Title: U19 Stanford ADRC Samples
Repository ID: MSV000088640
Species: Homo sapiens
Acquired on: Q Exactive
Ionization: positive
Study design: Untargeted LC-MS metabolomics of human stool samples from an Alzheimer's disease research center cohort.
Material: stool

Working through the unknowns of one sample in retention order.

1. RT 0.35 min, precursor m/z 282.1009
# >50%
132.1022 [C6H14NO2+], 152.0569
# 15-50%
86.0966 [C5H12N+], 246.0796 [C10H16NO4S+ (loss of 2 H2O)], 264.0902 [C10H18NO5S+ (loss of H2O)]
# <15%
81.0337 [C5H5O+], 84.0809 [C5H10N+], 104.0529 [C4H10NS+], 130.0865 [C6H12NO2+], 133.0321 [C5H9O2S+], 133.1055, 150.0587 [C5H12NO2S+], 150.0777, 154.0500, 182.0638 [C9H12NOS+], 190.0714 [C7H12NO5+ (loss of C3H8OS)], 200.0744 [C9H14NO2S+ (loss of CH6O4)], 218.0847 [C9H16NO3S+ (loss of CH2O2 + H2O)]
Assignment: C10H20NO6S+; most likely C10H19NO6S as [M+H]+. No structure assigned. A better scan would help confirm this.

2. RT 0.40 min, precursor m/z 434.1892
# >50%
169.0973 [C8H13N2O2+], 434.1891 [C17H32N5O4S2+ precursor]
# 15-50%
72.0811 [C4H10N+], 127.0869 [C6H11N2O+], 201.0697
# <15%
70.0655 [C4H8N+], 84.0809 [C5H10N+], 112.0395 [C5H6NO2+], 112.1122 [C7H14N+], 137.0461, 151.0867 [C8H11N2O+], 183.1131 [C9H15N2O2+], 235.0574, 257.1974 [C12H25N4O2+], 272.1429 [C12H22N3O2S+], 306.1305 [C12H24N3O2S2+], 323.1570 [C12H27N4O2S2+], 416.1786 [C17H30N5O3S2+ (loss of H2O)]
Assignment: C17H32N5O4S2+; most likely C17H31N5O4S2 as [M+H]+. No structure assigned. Class: Carboxylic acids and derivatives.

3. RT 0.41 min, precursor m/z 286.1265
# >50%
286.1263 [C11H21NNaO6+ precursor]
# 15-50%
70.0655 [C4H8N+], 100.0758 [C5H10NO+], 171.1494, 196.0950 [C8H15NNaO3+ (loss of C3H6O3)], 269.1130
# <15%
84.0809 [C5H10N+], 86.0965 [C5H12N+], 89.0419, 113.0211 [C3H6NaO3+], 116.0709 [C5H10NO2+], 154.0838 [C6H13NNaO2+], 169.1334, 171.0504, 211.1080, 226.1068 [C11H16NO4+ (loss of H5NaO2)], 250.1051, 268.1160 [C11H19NNaO5+ (loss of H2O)]
Assignment: C11H21NNaO6+; most likely C11H21NO6 as [M+Na]+. No structure assigned.

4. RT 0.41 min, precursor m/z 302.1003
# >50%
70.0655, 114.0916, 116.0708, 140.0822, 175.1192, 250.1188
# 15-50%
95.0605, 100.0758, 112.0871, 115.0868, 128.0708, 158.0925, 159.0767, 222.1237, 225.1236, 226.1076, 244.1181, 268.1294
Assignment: Ion formula C11H21KNO6+; adduct and structure open. Another ion of the same compound would help confirm this.

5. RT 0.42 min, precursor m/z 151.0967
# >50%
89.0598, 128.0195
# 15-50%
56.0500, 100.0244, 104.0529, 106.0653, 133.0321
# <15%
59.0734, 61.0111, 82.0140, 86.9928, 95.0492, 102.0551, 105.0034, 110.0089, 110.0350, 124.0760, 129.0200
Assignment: [M+H]+ of C6H14O4, probably Triethylene glycol, OCCOCCOCCO. Some main peaks are unassigned, so the spectrum may be mixed.

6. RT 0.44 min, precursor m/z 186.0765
# >50%
140.0710 [C7H10NO2+ (loss of CH2O2)], 142.1229
# 15-50%
70.0655 [C4H8N+], 84.0446 [C4H6NO+], 112.0759 [C6H10NO+ (loss of C2H2O3)], 116.0708 [C5H10NO2+ (loss of C3H2O2)], 170.0813, 186.0765 [C8H12NO4+ precursor]
# <15%
81.0337 [C5H5O+], 86.0602 [C4H8NO+], 109.0286 [C6H5O2+ (loss of C2H7NO2)], 109.0650 [C7H9O+ (loss of CH3NO3)], 115.0504, 123.0806, 124.0760 [C7H10NO+ (loss of CH2O3)], 126.0552 [C6H8NO2+ (loss of C2H4O2)], 128.0709 [C6H10NO2+ (loss of C2H2O2)], 130.0501 [C5H8NO3+ (loss of C3H4O)]
Assignment: C8H12NO4+; most likely C8H11NO4 as [M+H]+. No structure assigned. A better scan would help confirm this.
Ranked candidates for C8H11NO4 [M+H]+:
- 0.19 1-(2-oxopropanoyl)pyrrolidine-2-carboxylic acid, CC(=O)C(=O)N1CCCC1C(=O)O
- 0.81 none of these

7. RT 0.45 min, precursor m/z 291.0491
# >50%
70.0655 [C4H8N+], 72.0811 [C4H10N+], 84.0810 [C5H10N+], 86.0966, 111.0443 [C6H7O2+], 132.1022, 158.1541, 175.0019, 237.1601
# 15-50%
118.0864, 128.0708 [C6H10NO2+], 129.1025, 142.1229, 159.0280, 175.1080, 204.1021, 226.1188, 229.1098
Assignment: Best ion formula, uncertain: C10H12KN4O4+. Another ion of the same compound would help confirm this.

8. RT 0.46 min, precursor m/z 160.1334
# >50%
160.1334 [C8H18NO2+ precursor]
# 15-50%
60.0813 [C3H10N+], 101.0598 [C5H9O2+ (loss of C3H9N)], 113.9639, 114.0374, 114.1279 [C7H16N+ (loss of CH2O2)], 116.0531, 142.0866
# <15%
55.0548 [C4H7+], 69.0703 [C5H9+ (loss of C3H9NO2)], 70.0655 [C4H8N+ (loss of C4H10O2)], 72.9374, 86.0966 [C5H12N+ (loss of C3H6O2)], 97.0649 [C6H9O+ (loss of C2H9NO)], 98.0601 [C5H8NO+ (loss of C3H10O)], 120.0116, 131.9745, 142.1230 [C8H16NO+ (loss of H2O)]
Assignment: Ion formula C8H18NO2+; adduct and structure open.

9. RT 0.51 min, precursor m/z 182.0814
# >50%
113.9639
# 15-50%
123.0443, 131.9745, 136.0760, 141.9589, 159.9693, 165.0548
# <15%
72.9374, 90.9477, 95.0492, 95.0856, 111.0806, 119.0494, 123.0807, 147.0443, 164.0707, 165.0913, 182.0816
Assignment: Ion formula C9H12NO3+; adduct and structure open. Some main peaks are unassigned, so the spectrum may be mixed.

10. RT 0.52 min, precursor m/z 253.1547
# >50%
72.0811 [C4H10N+], 236.1283 [C13H18NO3+ (loss of NH3)], 253.1547 [C13H21N2O3+ precursor]
# 15-50%
84.0809 [C5H10N+], 87.0442 [C4H7O2+], 123.0443 [C7H7O2+], 137.0462, 165.0549 [C9H9O3+ (loss of C4H12N2)], 236.0494, 236.0671, 236.0918
# <15%
70.0654 [C4H8N+], 120.0809 [C8H10N+], 193.0973 [C10H13N2O2+ (loss of C3H8O)], 218.0814, 222.0738, 235.1077, 237.1233 [C12H17N2O3+ (loss of CH4)]
Assignment: Best ion formula, uncertain: C13H21N2O3+.
Ranked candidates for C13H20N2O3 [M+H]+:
- 0.19 N-(4-aminobutyl)-3-(3,4-dihydroxyphenyl)propanimidic acid, NCCCCNC(=O)CCc1ccc(O)c(O)c1
- 0.03 N-(4-aminobutyl)-3,4-dimethoxybenzamide, COc1ccc(C(=O)NCCCCN)cc1OC (in silico)
- 0.78 none of these

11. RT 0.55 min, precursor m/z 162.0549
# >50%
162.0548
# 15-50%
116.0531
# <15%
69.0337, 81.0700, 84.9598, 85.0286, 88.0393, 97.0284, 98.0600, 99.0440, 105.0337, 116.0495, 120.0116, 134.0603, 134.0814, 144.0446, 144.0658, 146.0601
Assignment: Best ion formula, uncertain: C9H8NO2+.

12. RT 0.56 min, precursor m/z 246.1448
# >50%
86.0965 [C5H12N+], 87.0554 [C3H7N2O+], 141.1026 [C7H13N2O+], 166.0865 [C9H12NO2+ (loss of CH8N2O2)], 187.1080 [C8H15N2O3+ (loss of C2H5NO)], 212.0921, 229.1183 [C10H17N2O4+ (loss of NH3)]
# 15-50%
69.0702 [C5H9+], 70.0655 [C4H8N+], 72.0811 [C4H10N+], 98.0237 [C4H4NO2+], 132.1022 [C6H14NO2+], 143.1180 [C7H15N2O+], 144.1022 [C7H14NO2+], 183.1132 [C9H15N2O2+ (loss of CH5NO2)], 200.1286, 200.1398 [C9H18N3O2+ (loss of CH2O2)], 228.1230
Assignment: C10H20N3O4+; most likely C10H19N3O4 as [M+H]+. No structure assigned. Class: Carboxylic acids and derivatives.
Ranked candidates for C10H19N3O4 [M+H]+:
- 0.18 Asparaginyl-Isoleucine, CCC(C)C(NC(=O)C(N)CC(N)=O)C(=O)O
- 0.04 Asn-Leu, CC(C)CC(NC(=O)C(N)CC(N)=O)C(=O)O
- 0.78 none of these

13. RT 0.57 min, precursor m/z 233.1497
# >50%
74.0603 [C3H8NO+]
# 15-50%
86.0965 [C5H12N+], 132.1022 [C6H14NO2+], 187.1445 [C9H19N2O2+ (loss of CH2O2)], 233.1497 [C10H21N2O4+ precursor]
# <15%
56.0500 [C3H6N+], 58.0656, 75.0637, 84.0445, 101.0711 [C4H9N2O+], 133.1055, 142.1230, 143.1182, 169.1337, 188.1479, 215.1392 [C10H19N2O3+ (loss of H2O)]
Assignment: C10H21N2O4+; most likely C10H20N2O4 as [M+H]+. No structure assigned. Class: Carboxylic acids and derivatives.
Ranked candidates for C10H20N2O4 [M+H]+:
- 0.30 Threonylleucine, CC(C)CC(NC(=O)C(N)C(C)O)C(=O)O
- 0.10 Thr-Ile, CCC(C)C(NC(=O)C(N)C(C)O)C(=O)O
- 0.60 none of these

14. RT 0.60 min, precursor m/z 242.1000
# >50%
242.1000 [C9H17NNaO5+ precursor]
# 15-50%
86.0965 [C5H12N+]
# <15%
69.0702 [C5H9+], 70.0654 [C4H8N+], 84.0445 [C4H6NO+], 84.0809 [C5H10N+], 99.0441 [C5H7O2+], 112.0370 [C3H7NNaO2+], 127.0504, 129.0661, 132.1022 [C6H14NO2+], 153.0524 [C6H10NaO3+ (loss of C3H7NO2)], 194.0795 [C8H13NNaO3+ (loss of CH4O2)], 197.1289, 224.0895 [C9H15NNaO4+ (loss of H2O)], 225.0937, 225.1234, 225.1597
Assignment: [M+Na]+ of C9H17NO5; best candidate, uncertain: pantothenic acid, CC(C)(CO)C(O)C(=O)NCCC(=O)O.
Ranked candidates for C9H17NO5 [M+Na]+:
- 0.60 pantothenic acid, CC(C)(CO)C(O)C(=O)NCCC(=O)O
- 0.40 none of these

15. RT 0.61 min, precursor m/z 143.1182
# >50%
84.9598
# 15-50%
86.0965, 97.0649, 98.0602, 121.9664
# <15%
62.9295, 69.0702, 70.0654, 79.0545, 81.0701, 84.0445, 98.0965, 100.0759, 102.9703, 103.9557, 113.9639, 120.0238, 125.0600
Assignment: Best ion formula, uncertain: C7H15N2O+. Some main peaks are unassigned, so the spectrum may be mixed.

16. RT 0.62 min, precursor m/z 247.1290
# >50%
86.0965 [C5H12N+], 132.1022 [C6H14NO2+], 201.1239 [C9H17N2O3+ (loss of CH2O2)]
# 15-50%
88.0394 [C3H6NO2+], 141.1026 [C7H13N2O+], 166.0865 [C9H12NO2+ (loss of CH7NO3)], 187.1081 [C8H15N2O3+ (loss of C2H4O2)], 212.0921 [C10H14NO4+ (loss of H2O + NH3)], 247.1290 [C10H19N2O5+ precursor]
# <15%
69.0702 [C5H9+], 98.0237 [C4H4NO2+], 110.0238 [C5H4NO2+], 116.0708 [C5H10NO2+], 156.1021 [C8H14NO2+ (loss of C2H5NO3)], 183.1132 [C9H15N2O2+ (loss of CH2O2 + H2O)], 184.0972 [C9H14NO3+ (loss of CH5NO2)], 202.1274, 229.1184 [C10H17N2O4+ (loss of H2O)]
Assignment: C10H19N2O5+; most likely C10H18N2O5 as [M+H]+. No structure assigned.
Ranked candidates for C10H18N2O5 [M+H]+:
- 0.30 aspartylleucine, CC(C)CC(NC(=O)C(N)CC(=O)O)C(=O)O
- 0.23 Asp-Ile, CCC(C)C(NC(=O)C(N)CC(=O)O)C(=O)O
- 0.47 none of these

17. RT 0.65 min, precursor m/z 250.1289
# >50%
107.0856 [C8H11+], 125.0964 [C8H13O+]
# 15-50%
104.0529, 137.0462, 215.0916 [C10H15O5+ (loss of H2O + NH3)]
# <15%
56.0500 [C3H6N+], 70.0655 [C4H8N+], 72.0811 [C4H10N+], 81.0337 [C5H5O+], 83.0493 [C5H7O+], 108.0890, 111.0442 [C6H7O2+], 126.0996, 143.1070 [C8H15O2+], 186.1125 [C9H16NO3+ (loss of CH2O2 + H2O)], 214.1075 [C10H16NO4+ (loss of 2 H2O)], 232.1181 [C10H18NO5+ (loss of H2O)], 250.1290 [C10H20NO6+ precursor]
Assignment: C10H20NO6+; most likely C10H19NO6 as [M+H]+. No structure assigned. Class: Carboxylic acids and derivatives. A better scan would help confirm this.
Ranked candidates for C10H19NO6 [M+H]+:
- 0.12 CC(C)C(NCC1(O)OCC(O)C1O)C(=O)O (in silico)
- 0.12 CC(C)C(NCC(=O)C(O)C(O)CO)C(=O)O
- 0.03 O=C(O)CCCCNCC1(O)OCC(O)C1O
- 0.73 none of these

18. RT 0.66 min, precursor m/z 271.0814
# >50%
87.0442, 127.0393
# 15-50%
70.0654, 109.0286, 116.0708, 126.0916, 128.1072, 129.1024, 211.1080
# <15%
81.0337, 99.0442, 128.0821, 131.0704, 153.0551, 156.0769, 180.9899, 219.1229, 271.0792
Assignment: Losses from the precursor: C6H10O5 to 109.0286. Low-mass fragments fit 156.0769 C6H10N3O2+, 153.0551 C8H9O3+, 131.0704 C6H11O3+, 128.0821 C5H10N3O+, 127.0393 C6H7O3+, 116.0708 C5H10NO2+, 109.0286 C6H5O2+, 99.0442 C5H7O2+, 87.0442 C4H7O2+, 81.0337 C5H5O+, 70.0654 C4H8N+.

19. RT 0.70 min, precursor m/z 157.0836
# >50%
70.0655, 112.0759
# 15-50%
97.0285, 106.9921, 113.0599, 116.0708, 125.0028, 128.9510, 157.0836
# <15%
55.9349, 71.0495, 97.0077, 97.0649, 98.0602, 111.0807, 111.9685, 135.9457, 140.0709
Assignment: Low-mass fragments fit 116.0708 C5H10NO2+, 113.0599 C6H9O2+, 112.0759 C6H10NO+, 98.0602 C5H8NO+, 97.0285 C5H5O2+.

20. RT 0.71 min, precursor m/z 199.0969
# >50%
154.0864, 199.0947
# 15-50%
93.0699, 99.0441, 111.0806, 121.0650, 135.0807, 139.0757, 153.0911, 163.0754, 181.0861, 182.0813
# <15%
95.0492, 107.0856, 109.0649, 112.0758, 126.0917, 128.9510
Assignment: Losses from the precursor: H2O to 181.0861, 2 H2O to 163.0754, C2H4O2 to 139.0757, CH2O2 + H2O to 135.0807. Low-mass fragments fit 154.0864 C8H12NO2+, 135.0807 C9H11O+, 126.0917 C7H12NO+, 121.0650 C8H9O+, 111.0806 C7H11O+, 109.0649 C7H9O+, 107.0856 C8H11+, 99.0441 C5H7O2+, 95.0492 C6H7O+, 93.0699 C7H9+.

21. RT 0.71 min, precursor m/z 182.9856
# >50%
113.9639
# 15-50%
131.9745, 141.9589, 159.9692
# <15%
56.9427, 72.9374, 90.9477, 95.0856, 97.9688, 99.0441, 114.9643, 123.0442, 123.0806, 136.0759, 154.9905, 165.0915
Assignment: Reads as inorganic or metal-containing ion.

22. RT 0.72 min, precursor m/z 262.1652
# >50%
84.0445 [C4H6NO+], 86.0965 [C5H12N+], 132.1022 [C6H14NO2+], 197.1289, 243.1340
# 15-50%
102.0550 [C4H8NO2+], 198.1322, 244.1379
# <15%
85.0479, 87.0999, 116.0343 [C4H6NO3+], 129.0661, 133.1055, 139.0755 [C8H11O2+], 141.0662, 151.0757 [C9H11O2+], 198.1134 [C10H16NO3+ (loss of C2H8O2)], 225.1234
Assignment: C12H24NO5+; most likely C12H23NO5 as [M+H]+. No structure assigned. A better scan would help confirm this.

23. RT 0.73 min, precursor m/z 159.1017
# >50%
97.0649 [C6H9O+ (loss of C2H6O2)]
# 15-50%
113.9639, 141.0913 [C8H13O2+ (loss of H2O)]
# <15%
55.9349, 70.0655, 71.0495 [C4H7O+ (loss of C4H8O2)], 72.9374, 81.0701 [C6H9+ (loss of C2H6O3)], 90.0550, 95.0856 [C7H11+ (loss of CH2O2 + H2O)], 98.0682, 112.0758, 113.0598 [C6H9O2+ (loss of C2H6O)], 123.0806 [C8H11O+ (loss of 2 H2O)], 128.9510, 131.9745, 142.0865, 142.0946
Assignment: C8H15O3+; most likely C8H14O3 as [M+H]+. No structure assigned.

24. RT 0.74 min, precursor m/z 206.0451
# >50%
108.0445 [C6H6NO+ (loss of C4H2O3)]
# 15-50%
178.0501 [C9H8NO3+ (loss of CO)], 206.0452 [C10H8NO4+ precursor]
# <15%
74.0603, 76.0759, 80.0496, 99.0441, 107.0492 [C7H7O+ (loss of C3HNO3)], 109.0480, 111.0806, 123.0807, 125.0600, 139.0757, 149.0960, 153.0911, 160.0392 [C9H6NO2+ (loss of CH2O2)], 171.1014, 189.1125
Assignment: Best ion formula, uncertain: C10H8NO4+.
Ranked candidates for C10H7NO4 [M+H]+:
- 0.05 N#CCC12C=CC(O1)C1C(=O)OC(=O)C12
- 0.05 7-amino-1,6-benzodioxocine-2,5-dione, Nc1cccc2c1OC(=O)C=CC(=O)O2
- 0.90 none of these

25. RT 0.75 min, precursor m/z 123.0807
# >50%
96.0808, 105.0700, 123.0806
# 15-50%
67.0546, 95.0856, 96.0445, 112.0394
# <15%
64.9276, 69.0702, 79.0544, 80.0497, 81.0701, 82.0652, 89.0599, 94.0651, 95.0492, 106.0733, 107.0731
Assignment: C8H11O+; most likely C8H10O as [M+H]+. No structure assigned.
